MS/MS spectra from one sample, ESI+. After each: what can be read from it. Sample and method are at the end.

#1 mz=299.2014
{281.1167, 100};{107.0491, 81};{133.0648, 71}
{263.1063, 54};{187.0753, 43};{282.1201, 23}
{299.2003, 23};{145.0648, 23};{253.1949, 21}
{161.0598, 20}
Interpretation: Tentative composition C20H27O2+. Confidence 0.50. RT 2.7 min.
Peak assignments: m/z 107.0491 C7H7O+; m/z 133.0648 C9H9O+; m/z 145.0648 C10H9O+; m/z 161.0598 C10H9O2+; m/z 187.0753 C12H11O2+; m/z 253.1949 C19H25+ (loss of CH2O2); m/z 299.2003 precursor

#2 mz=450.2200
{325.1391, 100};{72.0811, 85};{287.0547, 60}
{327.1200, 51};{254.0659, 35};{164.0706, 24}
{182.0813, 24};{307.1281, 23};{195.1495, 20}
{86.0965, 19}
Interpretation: Ion C22H32N3O7+, likely [M+H]+ of C22H31N3O7; structure open. Confidence 0.73. RT 2.7 min.
Peak assignments: m/z 72.0811 C4H10N+; m/z 86.0965 C5H12N+; m/z 164.0706 C9H10NO2+; m/z 182.0813 C9H12NO3+; m/z 195.1495 C11H19N2O+; m/z 254.0659 C11H12NO6+; m/z 307.1281 C15H19N2O5+; m/z 325.1391 C15H21N2O6+; m/z 327.1200 C14H19N2O7+

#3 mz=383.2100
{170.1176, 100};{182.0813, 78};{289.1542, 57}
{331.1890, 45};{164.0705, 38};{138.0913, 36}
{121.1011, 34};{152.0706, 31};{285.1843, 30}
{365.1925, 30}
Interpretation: No confident formula. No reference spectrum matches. RT 2.8 min.

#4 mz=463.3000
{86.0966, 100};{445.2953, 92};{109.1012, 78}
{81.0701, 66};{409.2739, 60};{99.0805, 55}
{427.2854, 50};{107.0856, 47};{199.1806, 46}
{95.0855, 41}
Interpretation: Small ions: 109.1012 C8H13+, 107.0856 C8H11+, 95.0855 C7H11+, 86.0966 C5H12N+, 81.0701 C6H9+. Possible markers: 86.0966 (leucine or isoleucine immonium). No confident formula. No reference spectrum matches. RT 2.7 min.

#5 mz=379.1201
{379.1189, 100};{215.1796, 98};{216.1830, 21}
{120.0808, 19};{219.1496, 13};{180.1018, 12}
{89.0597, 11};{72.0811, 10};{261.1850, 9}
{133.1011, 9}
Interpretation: Small ions: 120.0808 C8H10N+, 89.0597 C4H9O2+, 72.0811 C4H10N+. Possible markers: 120.0808 (phenylalanine immonium). No confident formula. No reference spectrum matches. RT 2.7 min.

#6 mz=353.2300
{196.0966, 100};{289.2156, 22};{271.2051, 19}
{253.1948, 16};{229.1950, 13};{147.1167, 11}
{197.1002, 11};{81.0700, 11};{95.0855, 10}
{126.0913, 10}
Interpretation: Ion C20H33O5+, likely [M+H]+ of C20H32O5; structure open. Some main peaks are unassigned, so the spectrum may be mixed. RT 2.7 min.

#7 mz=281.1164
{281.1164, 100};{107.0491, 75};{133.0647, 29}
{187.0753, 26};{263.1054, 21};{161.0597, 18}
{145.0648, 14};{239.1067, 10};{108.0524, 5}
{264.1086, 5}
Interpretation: The ion is C18H17O3+. Confidence 1.00. RT 2.7 min.
Peak assignments: m/z 107.0491 C7H7O+; m/z 133.0647 C9H9O+; m/z 145.0648 C10H9O+; m/z 161.0597 C10H9O2+; m/z 187.0753 C12H11O2+ (loss of C6H6O); m/z 239.1067 C16H15O2+ (loss of C2H2O); m/z 263.1054 C18H15O2+ (loss of H2O); m/z 281.1164 precursor
Chance of each structure: Enterolactone, O=C1OCC(Cc2cccc(O)c2)C1Cc1cccc(O)c1 as [M+H-H2O]+: 24%; O=CC(=Cc1ccc(O)cc1)CC=Cc1ccc(O)cc1 as [M+H]+: 9%; other: 67%

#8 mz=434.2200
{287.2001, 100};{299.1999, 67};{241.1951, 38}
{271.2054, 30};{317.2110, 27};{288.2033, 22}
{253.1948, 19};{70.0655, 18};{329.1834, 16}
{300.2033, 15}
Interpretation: Small ions: 70.0655 C4H8N+. Possible markers: 70.0655 (proline immonium). No confident formula. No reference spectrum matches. RT 2.7 min.

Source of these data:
Organism: Rattus norvegicus
Instrument: Q Exactive
Material: feces
Data set: ONR RatStudy
Accession: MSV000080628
